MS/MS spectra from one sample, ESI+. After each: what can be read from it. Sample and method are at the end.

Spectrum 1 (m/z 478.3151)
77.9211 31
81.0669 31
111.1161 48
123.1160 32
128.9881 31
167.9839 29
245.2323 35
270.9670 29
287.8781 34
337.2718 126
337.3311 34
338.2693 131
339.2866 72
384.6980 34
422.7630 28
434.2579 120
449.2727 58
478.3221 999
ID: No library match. No confident formula. Small ions: 123.1160 C9H15+, 111.1161 C8H15+. It comes off at 6.5 min.

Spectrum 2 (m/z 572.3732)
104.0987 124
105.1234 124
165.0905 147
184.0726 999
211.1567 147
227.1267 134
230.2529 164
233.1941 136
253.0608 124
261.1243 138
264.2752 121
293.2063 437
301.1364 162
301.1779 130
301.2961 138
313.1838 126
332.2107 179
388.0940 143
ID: A weak lead: LPC 22:4, C30H54NO7P, [M+H]+. This scan alone may not settle the call. It comes off at 7.0 min.
Peak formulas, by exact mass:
- 165.0905 C10H13O2+
- 227.1267 C12H19O4+
- 253.0608 C12H14O4P+
- 261.1243 C12H22O4P+
- 313.1838 C23H23N+•

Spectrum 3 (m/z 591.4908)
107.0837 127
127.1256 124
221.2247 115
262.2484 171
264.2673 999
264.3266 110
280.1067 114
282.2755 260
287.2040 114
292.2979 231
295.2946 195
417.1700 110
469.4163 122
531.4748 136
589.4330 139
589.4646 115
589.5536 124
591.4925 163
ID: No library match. No confident formula. It comes off at 12.6 min.

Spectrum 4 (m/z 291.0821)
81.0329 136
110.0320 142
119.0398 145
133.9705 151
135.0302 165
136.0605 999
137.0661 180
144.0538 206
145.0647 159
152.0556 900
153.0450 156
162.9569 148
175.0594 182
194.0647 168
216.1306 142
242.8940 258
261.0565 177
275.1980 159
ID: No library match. Tentative formulas, best first: C10H15N2O8+, score 0.22. It comes off at 2.4 min.

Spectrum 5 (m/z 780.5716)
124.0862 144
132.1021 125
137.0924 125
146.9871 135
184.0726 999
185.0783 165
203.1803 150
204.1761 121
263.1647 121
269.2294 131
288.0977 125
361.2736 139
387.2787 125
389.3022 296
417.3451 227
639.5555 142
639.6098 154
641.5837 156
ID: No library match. No confident formula. Small ions: 132.1021 C6H14NO2+, 124.0862 C6H10N3+. It comes off at 12.1 min.

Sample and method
Source given for the study: Pseudomonas aeruginosa group
Instrument: maXis
Study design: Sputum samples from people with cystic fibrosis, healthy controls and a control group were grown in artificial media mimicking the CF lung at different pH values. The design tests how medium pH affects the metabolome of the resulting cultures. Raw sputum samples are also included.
Sample metadata: material: sputum culture in artificial CF medium; setting: pH 7.5; health: cystic fibrosis
Data set: WinCF pH Experiments
Keywords: cystic fibrosis
